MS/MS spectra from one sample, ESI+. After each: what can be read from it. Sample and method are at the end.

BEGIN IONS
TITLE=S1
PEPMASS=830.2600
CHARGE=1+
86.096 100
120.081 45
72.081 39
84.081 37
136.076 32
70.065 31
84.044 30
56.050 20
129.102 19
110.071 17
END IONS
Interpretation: Fragments with one fitting formula: 136.076 C8H10NO+, 129.102 C6H13N2O+, 120.081 C8H10N+, 110.071 C5H8N3+, 86.096 C5H12N+, 84.081 C5H10N+, 84.044 C4H6NO+, 72.081 C4H10N+, 70.065 C4H8N+, 56.050 C3H6N+. Possible markers: 136.076 (tyrosine immonium), 120.081 (phenylalanine immonium), 110.071 (histidine immonium). Observed at 4.7 min.

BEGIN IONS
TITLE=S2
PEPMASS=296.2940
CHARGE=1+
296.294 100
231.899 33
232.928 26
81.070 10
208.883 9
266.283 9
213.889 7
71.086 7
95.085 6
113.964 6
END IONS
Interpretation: Neutral losses: CH2O to 266.283. Fragments with one fitting formula: 95.085 C7H11+, 81.070 C6H9+, 71.086 C5H11+. Observed at 6.1 min.

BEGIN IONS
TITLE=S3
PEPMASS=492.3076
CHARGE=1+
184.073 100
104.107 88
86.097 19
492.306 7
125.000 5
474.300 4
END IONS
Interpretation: A weak lead: LPC 16:2, C24H46NO7P, [M+H]+. Observed at 5.5 min.
Annotated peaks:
- 492.306 = precursor
- 184.073 = C5H15NO4P+
- 125.000 = C2H6O4P+
- 104.107 = C5H14NO+
- 86.097 = C5H12N+

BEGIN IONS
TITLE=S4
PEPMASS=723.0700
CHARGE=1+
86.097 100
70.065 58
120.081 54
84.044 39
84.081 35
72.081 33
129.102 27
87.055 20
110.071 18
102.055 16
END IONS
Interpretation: Fragments with one fitting formula: 129.102 C6H13N2O+, 120.081 C8H10N+, 110.071 C5H8N3+, 102.055 C4H8NO2+, 87.055 C3H7N2O+, 86.097 C5H12N+, 84.081 C5H10N+, 84.044 C4H6NO+, 72.081 C4H10N+, 70.065 C4H8N+. Possible markers: 120.081 (phenylalanine immonium), 110.071 (histidine immonium), 86.097 (leucine or isoleucine immonium). Observed at 4.6 min.

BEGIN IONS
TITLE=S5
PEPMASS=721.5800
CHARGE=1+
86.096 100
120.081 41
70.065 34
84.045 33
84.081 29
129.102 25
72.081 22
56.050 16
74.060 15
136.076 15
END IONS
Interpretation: Fragments with one fitting formula: 136.076 C8H10NO+, 129.102 C6H13N2O+, 120.081 C8H10N+, 86.096 C5H12N+, 84.081 C5H10N+, 84.045 C4H6NO+, 74.060 C3H8NO+, 72.081 C4H10N+, 70.065 C4H8N+, 56.050 C3H6N+. Possible markers: 120.081 (phenylalanine immonium), 86.096 (leucine or isoleucine immonium), 84.081 (lysine or pipecolate immonium). Observed at 4.9 min.

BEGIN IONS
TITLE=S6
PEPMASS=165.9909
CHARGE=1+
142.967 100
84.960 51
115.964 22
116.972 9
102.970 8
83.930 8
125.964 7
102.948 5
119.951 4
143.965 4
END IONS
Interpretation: Likely inorganic or metal-containing ion. Observed at 5.7 min.

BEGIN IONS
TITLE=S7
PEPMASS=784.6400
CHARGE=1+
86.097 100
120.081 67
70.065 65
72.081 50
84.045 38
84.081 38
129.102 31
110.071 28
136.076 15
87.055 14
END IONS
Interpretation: Fragments with one fitting formula: 136.076 C8H10NO+, 129.102 C6H13N2O+, 120.081 C8H10N+, 110.071 C5H8N3+, 87.055 C3H7N2O+, 86.097 C5H12N+, 84.081 C5H10N+, 84.045 C4H6NO+, 72.081 C4H10N+, 70.065 C4H8N+. Possible markers: 136.076 (tyrosine immonium), 120.081 (phenylalanine immonium), 110.071 (histidine immonium). Observed at 4.6 min.

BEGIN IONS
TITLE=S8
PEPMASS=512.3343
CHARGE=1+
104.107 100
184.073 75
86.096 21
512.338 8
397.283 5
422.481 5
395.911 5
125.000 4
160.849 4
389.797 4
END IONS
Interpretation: A weak lead: LPC 16:0;O, C24H50NO8P, [M+H]+. Observed at 5.7 min.
Annotated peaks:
- 512.338 = precursor
- 184.073 = C5H15NO4P+
- 125.000 = C2H6O4P+
- 104.107 = C5H14NO+
- 86.096 = C5H12N+

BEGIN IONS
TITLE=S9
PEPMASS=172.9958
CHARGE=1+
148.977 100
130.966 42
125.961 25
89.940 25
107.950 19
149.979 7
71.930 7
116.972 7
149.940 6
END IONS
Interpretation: Likely inorganic or metal-containing ion. Observed at 6.2 min.

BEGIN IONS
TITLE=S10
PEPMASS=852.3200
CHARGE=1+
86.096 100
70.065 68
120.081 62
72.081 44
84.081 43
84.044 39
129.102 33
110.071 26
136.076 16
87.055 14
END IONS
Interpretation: Fragments with one fitting formula: 136.076 C8H10NO+, 129.102 C6H13N2O+, 120.081 C8H10N+, 110.071 C5H8N3+, 87.055 C3H7N2O+, 86.096 C5H12N+, 84.081 C5H10N+, 84.044 C4H6NO+, 72.081 C4H10N+, 70.065 C4H8N+. Possible markers: 136.076 (tyrosine immonium), 120.081 (phenylalanine immonium), 110.071 (histidine immonium). Observed at 4.7 min.

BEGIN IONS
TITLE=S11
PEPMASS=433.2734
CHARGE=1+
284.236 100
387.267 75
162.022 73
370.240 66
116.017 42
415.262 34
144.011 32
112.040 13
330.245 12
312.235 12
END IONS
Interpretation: Neutral losses: H2O to 415.262, CH2O2 to 387.267. Fragments with one fitting formula: 112.040 C5H6NO2+. Tentative formulas, best first: C21H41N2O5S+ (94% of fragment height). Observed at 5.8 min.

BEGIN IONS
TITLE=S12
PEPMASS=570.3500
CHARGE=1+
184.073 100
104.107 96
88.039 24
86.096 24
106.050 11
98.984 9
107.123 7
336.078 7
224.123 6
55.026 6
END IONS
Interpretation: Fragments with one fitting formula: 106.050 C3H8NO3+, 104.107 C5H14NO+, 88.039 C3H6NO2+, 86.096 C5H12N+. Possible markers: 104.107 (choline). Observed at 6.2 min.

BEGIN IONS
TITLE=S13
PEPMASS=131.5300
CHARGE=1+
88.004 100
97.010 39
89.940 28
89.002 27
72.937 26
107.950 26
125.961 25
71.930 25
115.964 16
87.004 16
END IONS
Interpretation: Likely inorganic or metal-containing ion. This scan alone may not settle the call. Observed at 6.0 min.

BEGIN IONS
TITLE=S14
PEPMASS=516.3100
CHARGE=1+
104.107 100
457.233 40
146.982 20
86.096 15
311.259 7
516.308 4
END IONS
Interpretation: Fragments with one fitting formula: 104.107 C5H14NO+, 86.096 C5H12N+. Possible markers: 104.107 (choline). Observed at 5.8 min.

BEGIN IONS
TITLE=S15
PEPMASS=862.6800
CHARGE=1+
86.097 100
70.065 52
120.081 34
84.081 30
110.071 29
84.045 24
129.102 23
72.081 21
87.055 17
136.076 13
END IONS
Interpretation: Fragments with one fitting formula: 136.076 C8H10NO+, 129.102 C6H13N2O+, 120.081 C8H10N+, 110.071 C5H8N3+, 87.055 C3H7N2O+, 86.097 C5H12N+, 84.081 C5H10N+, 84.045 C4H6NO+, 72.081 C4H10N+, 70.065 C4H8N+. Possible markers: 120.081 (phenylalanine immonium), 110.071 (histidine immonium), 86.097 (leucine or isoleucine immonium). Observed at 4.5 min.

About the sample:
Species: Mus musculus
Acquired on: Q Exactive
Preparation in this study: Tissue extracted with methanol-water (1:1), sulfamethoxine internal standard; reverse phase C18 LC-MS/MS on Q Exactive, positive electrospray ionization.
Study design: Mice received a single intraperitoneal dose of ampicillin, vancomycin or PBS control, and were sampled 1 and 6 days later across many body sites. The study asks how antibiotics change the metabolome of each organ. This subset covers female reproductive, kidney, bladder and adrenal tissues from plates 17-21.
Extract: methanol-water (1:1)
Method: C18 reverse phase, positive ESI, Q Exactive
Material: vagina
Sex: female
Data set: ABX 3D Mouse Plates 17-21
